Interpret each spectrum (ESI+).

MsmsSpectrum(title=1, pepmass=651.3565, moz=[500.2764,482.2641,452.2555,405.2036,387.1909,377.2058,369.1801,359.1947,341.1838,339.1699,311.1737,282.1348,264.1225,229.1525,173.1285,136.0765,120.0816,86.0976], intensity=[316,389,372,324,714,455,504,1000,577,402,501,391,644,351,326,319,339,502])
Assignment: Fragment formulas: 387.1909 C21H27N2O5+, 369.1801 C21H25N2O4+, 339.1699 C20H23N2O3+, 282.1348 C14H20NO5+, 264.1225 C14H18NO4+, 120.0816 C8H10N+. C32H51N4O10+; most likely C32H50N4O10 as [M+H]+. No structure assigned. RT 246 s.
Candidates for C32H50N4O10 [M+H]+, with the chance of each: CC(C)CC(NC(=O)C(Cc1ccccc1)NCC(=O)C(O)C(O)C(O)CO)C(=O)NC(CC(C)C)C(=O)N1CCCC1C(=O)O (in silico) 18%; something else 82%

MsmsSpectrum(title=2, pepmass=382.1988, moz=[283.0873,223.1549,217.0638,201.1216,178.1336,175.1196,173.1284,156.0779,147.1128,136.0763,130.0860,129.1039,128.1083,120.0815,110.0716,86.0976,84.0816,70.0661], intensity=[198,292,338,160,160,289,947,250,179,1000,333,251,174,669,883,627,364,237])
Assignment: Fragment formulas: 173.1284 C8H17N2O2+, 136.0763 C8H10NO+, 120.0815 C8H10N+, 110.0716 C5H8N3+. Tentatively Leu-Tyr-Ser, CC(C)CC(N)C(=O)NC(Cc1ccc(O)cc1)C(=O)NC(CO)C(=O)O or a related isomer (C18H27N3O6, [M+H]+). RT 191 s.

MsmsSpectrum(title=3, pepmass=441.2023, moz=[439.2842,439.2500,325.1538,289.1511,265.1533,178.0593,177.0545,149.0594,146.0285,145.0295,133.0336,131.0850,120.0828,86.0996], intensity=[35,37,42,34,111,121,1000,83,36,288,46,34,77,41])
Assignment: [M+H]+ of C24H28N2O6, probably Diferuloyl putrescine, COc1cc(C=CC(=O)NCCCCNC(=O)C=Cc2ccc(O)c(OC)c2)ccc1O. Likely class: Cinnamic acids and derivatives. This scan alone may not settle the call. RT 266 s.
Candidates for C24H28N2O6 [M+H]+, with the chance of each: Diferuloyl putrescine, COc1cc(C=CC(=O)NCCCCNC(=O)C=Cc2ccc(O)c(OC)c2)ccc1O 78%; something else 22%

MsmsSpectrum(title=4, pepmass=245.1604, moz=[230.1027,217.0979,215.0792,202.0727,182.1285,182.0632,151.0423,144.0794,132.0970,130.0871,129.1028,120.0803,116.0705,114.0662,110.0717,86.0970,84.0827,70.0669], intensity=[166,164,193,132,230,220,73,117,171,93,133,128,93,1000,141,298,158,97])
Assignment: C10H21N4O3+; most likely C10H20N4O3 as [M+H]+. No structure assigned. RT 166 s.
Candidates for C10H20N4O3 [M+H]+, with the chance of each: CCC(C)C(NC(=O)CN(C)C(=N)N)C(=O)O 8%; CC(C)CC(NC(=O)CN(C)C(=N)N)C(=O)O 7%; something else 85%

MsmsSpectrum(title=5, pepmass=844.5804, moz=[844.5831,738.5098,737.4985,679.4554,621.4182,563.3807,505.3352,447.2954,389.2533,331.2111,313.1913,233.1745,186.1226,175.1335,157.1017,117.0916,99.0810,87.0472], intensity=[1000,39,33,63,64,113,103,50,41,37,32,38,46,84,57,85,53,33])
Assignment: Low-mass fragments fit 157.1017 C12H13+, 117.0916 C6H13O2+, 99.0810 C6H11O+. No formula scored well. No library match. RT 616 s.

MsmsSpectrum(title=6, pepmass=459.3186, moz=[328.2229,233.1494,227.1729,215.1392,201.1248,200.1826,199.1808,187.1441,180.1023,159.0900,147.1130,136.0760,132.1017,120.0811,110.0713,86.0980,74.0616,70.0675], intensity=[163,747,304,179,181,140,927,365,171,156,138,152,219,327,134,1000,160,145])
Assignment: C22H43N4O6+; most likely C22H42N4O6 as [M+H]+. No structure assigned. Likely class: Polypeptides. RT 238 s.

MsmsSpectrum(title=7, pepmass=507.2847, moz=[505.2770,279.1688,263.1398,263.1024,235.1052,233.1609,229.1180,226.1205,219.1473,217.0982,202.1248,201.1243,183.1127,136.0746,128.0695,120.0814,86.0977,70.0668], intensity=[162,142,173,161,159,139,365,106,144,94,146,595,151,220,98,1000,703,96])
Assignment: Low-mass fragments fit 120.0814 C8H10N+. Possible markers: 120.0814 (phenylalanine immonium). No formula scored well. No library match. RT 250 s.

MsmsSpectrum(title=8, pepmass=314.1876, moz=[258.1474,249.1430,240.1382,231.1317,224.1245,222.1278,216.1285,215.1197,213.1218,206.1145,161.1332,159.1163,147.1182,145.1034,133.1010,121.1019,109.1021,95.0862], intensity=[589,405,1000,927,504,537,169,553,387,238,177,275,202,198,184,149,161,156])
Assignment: Low-mass fragments fit 133.1010 C10H13+. No formula scored well. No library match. RT 350 s.

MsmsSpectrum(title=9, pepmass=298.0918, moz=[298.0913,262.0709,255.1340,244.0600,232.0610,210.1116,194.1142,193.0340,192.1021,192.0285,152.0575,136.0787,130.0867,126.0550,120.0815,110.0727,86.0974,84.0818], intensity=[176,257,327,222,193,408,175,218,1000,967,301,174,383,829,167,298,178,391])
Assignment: Losses from the precursor: 2 H2O to 262.0709, 3 H2O to 244.0600. Assigned ions: 192.1021 C11H14NO2+, 192.0285 C9H6NO4+, 126.0550 C6H8NO2+. Tentative composition C13H16NO7+. RT 155 s.

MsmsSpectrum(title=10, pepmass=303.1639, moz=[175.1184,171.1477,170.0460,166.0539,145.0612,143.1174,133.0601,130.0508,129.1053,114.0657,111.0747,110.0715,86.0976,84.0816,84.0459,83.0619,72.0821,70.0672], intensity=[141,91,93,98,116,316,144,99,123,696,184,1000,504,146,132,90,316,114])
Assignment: Low-mass fragments fit 114.0657 C4H8N3O+, 110.0715 C5H8N3+. Possible markers: 110.0715 (histidine immonium). No formula scored well. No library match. RT 52 s.

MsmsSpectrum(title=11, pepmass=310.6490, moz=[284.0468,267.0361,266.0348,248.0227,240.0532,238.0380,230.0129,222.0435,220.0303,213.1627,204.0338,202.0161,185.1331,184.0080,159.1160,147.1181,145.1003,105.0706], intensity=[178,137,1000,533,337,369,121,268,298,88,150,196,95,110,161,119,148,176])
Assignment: No formula scored well. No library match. RT 386 s.

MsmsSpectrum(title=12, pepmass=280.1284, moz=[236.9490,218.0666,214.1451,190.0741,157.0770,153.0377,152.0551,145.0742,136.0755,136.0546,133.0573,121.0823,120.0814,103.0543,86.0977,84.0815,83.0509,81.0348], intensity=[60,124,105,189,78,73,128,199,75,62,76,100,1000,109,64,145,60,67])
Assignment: Low-mass fragments fit 136.0755 C8H10NO+, 120.0814 C8H10N+, 103.0543 C8H7+. Possible markers: 120.0814 (phenylalanine immonium). No formula scored well. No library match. RT 57 s.

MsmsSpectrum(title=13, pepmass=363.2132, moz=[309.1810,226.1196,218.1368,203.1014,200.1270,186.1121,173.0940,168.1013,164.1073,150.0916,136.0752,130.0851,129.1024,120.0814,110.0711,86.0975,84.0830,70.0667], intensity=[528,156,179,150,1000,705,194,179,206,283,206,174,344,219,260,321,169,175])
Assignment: Losses from the precursor: 3 H2O to 309.1810. Low-mass fragments fit 150.0916 C9H12NO+, 129.1024 C6H13N2O+, 120.0814 C8H10N+, 110.0711 C5H8N3+. Possible markers: 120.0814 (phenylalanine immonium), 110.0711 (histidine immonium). No formula scored well. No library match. RT 171 s.

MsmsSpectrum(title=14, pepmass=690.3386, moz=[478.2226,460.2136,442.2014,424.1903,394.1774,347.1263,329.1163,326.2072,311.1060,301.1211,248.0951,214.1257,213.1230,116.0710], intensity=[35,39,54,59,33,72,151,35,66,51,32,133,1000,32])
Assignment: Formula candidates: C38H48N3O9+, score 0.09. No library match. RT 204 s.

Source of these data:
Organism: Mus musculus
Acquired on: maXis
Preparation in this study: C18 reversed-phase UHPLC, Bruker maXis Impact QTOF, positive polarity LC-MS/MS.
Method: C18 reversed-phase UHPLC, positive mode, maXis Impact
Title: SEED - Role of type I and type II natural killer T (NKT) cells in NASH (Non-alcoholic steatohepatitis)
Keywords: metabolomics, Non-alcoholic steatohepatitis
